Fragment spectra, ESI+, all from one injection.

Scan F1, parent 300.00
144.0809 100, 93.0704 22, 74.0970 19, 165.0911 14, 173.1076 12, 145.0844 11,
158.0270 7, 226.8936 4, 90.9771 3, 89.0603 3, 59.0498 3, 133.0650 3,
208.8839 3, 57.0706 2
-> Small ions: 93.0704 C7H9+, 74.0970 C4H12N+. Observed at 4.8 min.

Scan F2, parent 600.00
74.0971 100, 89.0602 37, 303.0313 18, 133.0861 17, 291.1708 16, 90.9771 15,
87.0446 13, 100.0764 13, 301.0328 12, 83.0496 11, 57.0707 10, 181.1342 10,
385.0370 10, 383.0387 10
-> Small ions: 133.0861 C6H13O3+, 100.0764 C5H10NO+, 89.0602 C4H9O2+, 87.0446 C4H7O2+, 83.0496 C5H7O+, 74.0971 C4H12N+. Commonly read as 133.0861 (polyethylene glycol unit), 89.0602 (polyethylene glycol unit), though other structures fit. Observed at 6.5 min.

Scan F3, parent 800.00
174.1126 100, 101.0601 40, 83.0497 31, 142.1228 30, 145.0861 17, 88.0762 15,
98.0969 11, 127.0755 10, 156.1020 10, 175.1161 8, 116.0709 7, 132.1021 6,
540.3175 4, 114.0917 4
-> Small ions: 174.1126 C8H16NO3+, 156.1020 C8H14NO2+, 145.0861 C7H13O3+, 142.1228 C8H16NO+, 132.1021 C6H14NO2+, 127.0755 C7H11O2+, 116.0709 C5H10NO2+, 101.0601 C5H9O2+, 98.0969 C6H12N+, 88.0762 C4H10NO+, 83.0497 C5H7O+. Observed at 4.0 min.

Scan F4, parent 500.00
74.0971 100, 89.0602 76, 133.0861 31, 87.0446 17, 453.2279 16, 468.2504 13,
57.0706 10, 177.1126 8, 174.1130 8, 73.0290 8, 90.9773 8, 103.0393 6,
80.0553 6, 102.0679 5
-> Small ions: 174.1130 C8H16NO3+, 133.0861 C6H13O3+, 103.0393 C4H7O3+, 89.0602 C4H9O2+, 87.0446 C4H7O2+, 74.0971 C4H12N+, 73.0290 C3H5O2+. Commonly read as 133.0861 (polyethylene glycol unit), 89.0602 (polyethylene glycol unit), though other structures fit. Observed at 5.3 min.

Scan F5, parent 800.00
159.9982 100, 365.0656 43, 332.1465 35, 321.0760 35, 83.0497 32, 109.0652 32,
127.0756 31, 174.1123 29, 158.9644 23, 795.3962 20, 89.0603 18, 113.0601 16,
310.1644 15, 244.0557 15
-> Small ions: 127.0756 C7H11O2+, 113.0601 C6H9O2+, 109.0652 C7H9O+, 89.0603 C4H9O2+, 83.0497 C5H7O+. Commonly read as 89.0603 (polyethylene glycol unit), though other structures fit. Observed at 4.9 min.

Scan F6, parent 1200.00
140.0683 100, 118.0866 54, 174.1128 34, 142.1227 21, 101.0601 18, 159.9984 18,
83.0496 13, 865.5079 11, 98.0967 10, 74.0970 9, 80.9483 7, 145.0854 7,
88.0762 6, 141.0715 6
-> Small ions: 174.1128 C8H16NO3+, 142.1227 C8H16NO+, 118.0866 C5H12NO2+, 101.0601 C5H9O2+, 98.0967 C6H12N+, 88.0762 C4H10NO+, 83.0496 C5H7O+, 74.0970 C4H12N+. Observed at 3.9 min.

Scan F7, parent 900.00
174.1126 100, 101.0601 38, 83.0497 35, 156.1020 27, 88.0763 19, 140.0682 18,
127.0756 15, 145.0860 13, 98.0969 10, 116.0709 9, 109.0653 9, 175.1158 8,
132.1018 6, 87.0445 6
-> Small ions: 174.1126 C8H16NO3+, 156.1020 C8H14NO2+, 145.0860 C7H13O3+, 132.1018 C6H14NO2+, 127.0756 C7H11O2+, 116.0709 C5H10NO2+, 109.0653 C7H9O+, 101.0601 C5H9O2+, 98.0969 C6H12N+, 88.0763 C4H10NO+, 87.0445 C4H7O2+, 83.0497 C5H7O+. Observed at 5.4 min.

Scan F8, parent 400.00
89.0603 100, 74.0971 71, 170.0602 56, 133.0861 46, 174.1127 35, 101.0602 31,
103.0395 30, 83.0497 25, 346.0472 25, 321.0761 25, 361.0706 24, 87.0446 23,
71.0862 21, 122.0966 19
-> Likely iron adduct ion: FeC15H17O7Cl+. A better scan would help confirm this. (p = 0.71). Observed at 4.7 min.

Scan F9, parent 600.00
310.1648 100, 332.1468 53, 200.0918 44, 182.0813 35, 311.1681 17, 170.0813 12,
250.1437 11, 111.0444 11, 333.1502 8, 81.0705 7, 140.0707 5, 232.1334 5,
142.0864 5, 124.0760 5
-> Small ions: 170.0813 C8H12NO3+, 142.0864 C7H12NO2+, 140.0707 C7H10NO2+, 124.0760 C7H10NO+, 111.0444 C6H7O2+, 81.0705 C6H9+. Observed at 4.9 min.

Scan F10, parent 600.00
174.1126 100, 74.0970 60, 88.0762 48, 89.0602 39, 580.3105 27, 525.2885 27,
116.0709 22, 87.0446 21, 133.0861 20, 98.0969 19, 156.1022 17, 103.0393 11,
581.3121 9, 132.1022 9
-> Small ions: 174.1126 C8H16NO3+, 156.1022 C8H14NO2+, 133.0861 C6H13O3+, 132.1022 C6H14NO2+, 116.0709 C5H10NO2+, 103.0393 C4H7O3+, 98.0969 C6H12N+, 89.0602 C4H9O2+, 88.0762 C4H10NO+, 87.0446 C4H7O2+, 74.0970 C4H12N+. Commonly read as 133.0861 (polyethylene glycol unit), 89.0602 (polyethylene glycol unit), though other structures fit. Observed at 3.8 min.

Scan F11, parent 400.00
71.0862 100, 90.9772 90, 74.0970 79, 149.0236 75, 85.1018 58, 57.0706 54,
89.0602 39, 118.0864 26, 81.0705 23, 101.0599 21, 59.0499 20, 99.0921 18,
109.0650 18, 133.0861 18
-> Small ions: 133.0861 C6H13O3+, 118.0864 C5H12NO2+, 109.0650 C7H9O+, 101.0599 C5H9O2+, 99.0921 C5H11N2+, 89.0602 C4H9O2+, 85.1018 C6H13+, 81.0705 C6H9+, 74.0970 C4H12N+, 71.0862 C5H11+. Commonly read as 133.0861 (polyethylene glycol unit), 89.0602 (polyethylene glycol unit), though other structures fit. Observed at 6.6 min.

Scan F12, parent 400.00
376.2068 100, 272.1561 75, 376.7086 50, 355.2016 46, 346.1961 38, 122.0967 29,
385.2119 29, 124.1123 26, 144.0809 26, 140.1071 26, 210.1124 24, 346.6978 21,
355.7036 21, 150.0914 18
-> Small ions: 150.0914 C9H12NO+, 144.0809 C10H10N+, 140.1071 C8H14NO+, 124.1123 C8H14N+, 122.0967 C8H12N+. Observed at 5.1 min.

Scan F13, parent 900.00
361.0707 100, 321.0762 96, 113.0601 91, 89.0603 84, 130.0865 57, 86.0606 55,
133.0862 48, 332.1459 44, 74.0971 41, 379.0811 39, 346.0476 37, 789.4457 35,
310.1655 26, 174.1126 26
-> Small ions: 174.1126 C8H16NO3+, 133.0862 C6H13O3+, 130.0865 C6H12NO2+, 113.0601 C6H9O2+, 89.0603 C4H9O2+, 86.0606 C4H8NO+, 74.0971 C4H12N+. Commonly read as 133.0862 (polyethylene glycol unit), 89.0603 (polyethylene glycol unit), though other structures fit. Observed at 4.9 min.

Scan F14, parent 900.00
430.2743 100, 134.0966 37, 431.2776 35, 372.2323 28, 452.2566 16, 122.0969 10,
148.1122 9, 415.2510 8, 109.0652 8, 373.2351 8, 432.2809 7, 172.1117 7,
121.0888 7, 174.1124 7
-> Small ions: 174.1124 C8H16NO3+, 148.1122 C10H14N+, 134.0966 C9H12N+, 122.0969 C8H12N+, 109.0652 C7H9O+. Observed at 6.1 min.

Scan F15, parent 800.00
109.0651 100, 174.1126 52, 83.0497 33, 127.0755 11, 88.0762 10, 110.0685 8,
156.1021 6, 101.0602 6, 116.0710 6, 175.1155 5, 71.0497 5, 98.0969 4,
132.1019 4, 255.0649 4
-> Small ions: 174.1126 C8H16NO3+, 156.1021 C8H14NO2+, 127.0755 C7H11O2+, 116.0710 C5H10NO2+, 109.0651 C7H9O+, 101.0602 C5H9O2+, 88.0762 C4H10NO+, 83.0497 C5H7O+. Observed at 5.6 min.

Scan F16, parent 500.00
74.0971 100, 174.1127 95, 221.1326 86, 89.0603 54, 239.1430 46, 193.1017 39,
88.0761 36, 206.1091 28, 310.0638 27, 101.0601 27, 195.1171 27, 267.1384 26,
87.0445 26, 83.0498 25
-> Small ions: 174.1127 C8H16NO3+, 101.0601 C5H9O2+, 89.0603 C4H9O2+, 88.0761 C4H10NO+, 87.0445 C4H7O2+, 83.0498 C5H7O+, 74.0971 C4H12N+. Commonly read as 89.0603 (polyethylene glycol unit), though other structures fit. Observed at 3.9 min.

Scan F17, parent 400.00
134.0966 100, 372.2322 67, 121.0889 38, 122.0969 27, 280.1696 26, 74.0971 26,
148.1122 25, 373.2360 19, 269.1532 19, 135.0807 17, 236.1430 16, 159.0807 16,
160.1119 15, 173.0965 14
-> Small ions: 160.1119 C11H14N+, 148.1122 C10H14N+, 135.0807 C9H11O+, 134.0966 C9H12N+, 122.0969 C8H12N+, 74.0971 C4H12N+. Observed at 6.2 min.

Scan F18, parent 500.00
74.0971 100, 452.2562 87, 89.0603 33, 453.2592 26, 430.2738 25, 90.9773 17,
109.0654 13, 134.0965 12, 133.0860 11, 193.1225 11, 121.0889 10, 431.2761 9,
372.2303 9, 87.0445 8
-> Small ions: 134.0965 C9H12N+, 133.0860 C6H13O3+, 109.0654 C7H9O+, 89.0603 C4H9O2+, 87.0445 C4H7O2+, 74.0971 C4H12N+. Commonly read as 89.0603 (polyethylene glycol unit), though other structures fit. Observed at 6.2 min.

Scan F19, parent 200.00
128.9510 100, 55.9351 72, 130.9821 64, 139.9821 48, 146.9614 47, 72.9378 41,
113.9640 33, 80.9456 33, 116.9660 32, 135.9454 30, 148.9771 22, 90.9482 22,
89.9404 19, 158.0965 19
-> Reads as inorganic or metal-containing ion. (p = 0.80). Observed at 4.8 min.

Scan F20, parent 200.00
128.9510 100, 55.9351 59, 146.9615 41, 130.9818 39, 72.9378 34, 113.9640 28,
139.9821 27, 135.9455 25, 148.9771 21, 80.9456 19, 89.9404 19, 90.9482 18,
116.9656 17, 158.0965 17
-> Reads as inorganic or metal-containing ion. (p = 0.80). Observed at 6.1 min.

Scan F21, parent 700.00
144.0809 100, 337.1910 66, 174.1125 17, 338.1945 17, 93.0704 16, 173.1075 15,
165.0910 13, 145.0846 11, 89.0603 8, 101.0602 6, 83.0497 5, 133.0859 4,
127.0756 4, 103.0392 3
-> Small ions: 174.1125 C8H16NO3+, 173.1075 C11H13N2+, 144.0809 C10H10N+, 101.0602 C5H9O2+, 93.0704 C7H9+, 89.0603 C4H9O2+, 83.0497 C5H7O+. Observed at 4.5 min.

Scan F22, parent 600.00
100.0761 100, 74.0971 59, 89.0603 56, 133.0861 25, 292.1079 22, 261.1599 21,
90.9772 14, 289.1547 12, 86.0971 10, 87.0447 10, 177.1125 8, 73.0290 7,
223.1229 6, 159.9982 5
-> Small ions: 133.0861 C6H13O3+, 100.0761 C5H10NO+, 89.0603 C4H9O2+, 87.0447 C4H7O2+, 74.0971 C4H12N+, 73.0290 C3H5O2+. Commonly read as 133.0861 (polyethylene glycol unit), 89.0603 (polyethylene glycol unit), though other structures fit. Observed at 5.7 min.

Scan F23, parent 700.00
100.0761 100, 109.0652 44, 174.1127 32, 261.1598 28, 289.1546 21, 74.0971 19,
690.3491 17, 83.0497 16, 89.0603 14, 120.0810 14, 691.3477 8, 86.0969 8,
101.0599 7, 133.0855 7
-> Small ions: 174.1127 C8H16NO3+, 120.0810 C8H10N+, 109.0652 C7H9O+, 101.0599 C5H9O2+, 100.0761 C5H10NO+, 89.0603 C4H9O2+, 86.0969 C5H12N+, 83.0497 C5H7O+, 74.0971 C4H12N+. Observed at 5.4 min.

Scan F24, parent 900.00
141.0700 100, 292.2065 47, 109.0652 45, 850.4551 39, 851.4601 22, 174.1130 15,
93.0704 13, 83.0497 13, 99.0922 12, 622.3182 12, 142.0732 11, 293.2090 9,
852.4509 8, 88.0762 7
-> Small ions: 174.1130 C8H16NO3+, 141.0700 C11H9+, 109.0652 C7H9O+, 99.0922 C5H11N2+, 93.0704 C7H9+, 88.0762 C4H10NO+, 83.0497 C5H7O+. Observed at 6.7 min.

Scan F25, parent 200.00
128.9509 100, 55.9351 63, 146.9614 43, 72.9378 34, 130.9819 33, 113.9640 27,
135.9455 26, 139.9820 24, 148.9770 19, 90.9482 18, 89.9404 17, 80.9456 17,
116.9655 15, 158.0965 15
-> Reads as inorganic or metal-containing ion. (p = 0.80). Observed at 6.5 min.

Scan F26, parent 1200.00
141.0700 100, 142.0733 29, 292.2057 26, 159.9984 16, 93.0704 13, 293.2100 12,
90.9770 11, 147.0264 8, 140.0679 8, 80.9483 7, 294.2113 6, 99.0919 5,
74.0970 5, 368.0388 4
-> Small ions: 141.0700 C11H9+, 99.0919 C5H11N2+, 93.0704 C7H9+. Observed at 6.6 min.

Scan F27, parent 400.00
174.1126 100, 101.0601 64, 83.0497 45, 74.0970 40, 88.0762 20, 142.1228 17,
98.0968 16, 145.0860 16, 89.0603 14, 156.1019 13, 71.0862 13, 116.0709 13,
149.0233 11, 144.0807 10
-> Small ions: 174.1126 C8H16NO3+, 156.1019 C8H14NO2+, 145.0860 C7H13O3+, 144.0807 C10H10N+, 142.1228 C8H16NO+, 116.0709 C5H10NO2+, 101.0601 C5H9O2+, 98.0968 C6H12N+, 89.0603 C4H9O2+, 88.0762 C4H10NO+, 83.0497 C5H7O+, 74.0970 C4H12N+, 71.0862 C5H11+. Observed at 4.2 min.

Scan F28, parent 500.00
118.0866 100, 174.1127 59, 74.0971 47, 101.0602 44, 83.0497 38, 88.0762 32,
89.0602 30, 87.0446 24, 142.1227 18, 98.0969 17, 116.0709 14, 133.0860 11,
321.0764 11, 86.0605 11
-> Small ions: 174.1127 C8H16NO3+, 142.1227 C8H16NO+, 133.0860 C6H13O3+, 118.0866 C5H12NO2+, 116.0709 C5H10NO2+, 101.0602 C5H9O2+, 98.0969 C6H12N+, 89.0602 C4H9O2+, 88.0762 C4H10NO+, 87.0446 C4H7O2+, 86.0605 C4H8NO+, 83.0497 C5H7O+, 74.0971 C4H12N+. Commonly read as 89.0602 (polyethylene glycol unit), though other structures fit. Observed at 4.6 min.

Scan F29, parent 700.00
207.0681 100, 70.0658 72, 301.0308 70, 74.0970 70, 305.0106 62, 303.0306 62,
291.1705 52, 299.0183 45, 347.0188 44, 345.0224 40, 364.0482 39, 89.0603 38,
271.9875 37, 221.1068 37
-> Small ions: 89.0603 C4H9O2+, 74.0970 C4H12N+, 70.0658 C4H8N+. Commonly read as 89.0603 (polyethylene glycol unit), 70.0658 (proline immonium), though other structures fit. Observed at 6.2 min.

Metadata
Mass spectrometer: Q Exactive HF
Preparation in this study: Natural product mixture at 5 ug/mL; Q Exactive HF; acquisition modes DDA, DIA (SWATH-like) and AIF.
Sample: dose: 5 ug/mL; method: data-independent acquisition (DIA/SWATH), Q Exactive HF; material: mixture of natural product standards; run type: standard
Study: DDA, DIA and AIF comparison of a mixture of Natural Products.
Keywords: DDA MS/MS, DIA, AIF, Natural Products
MassIVE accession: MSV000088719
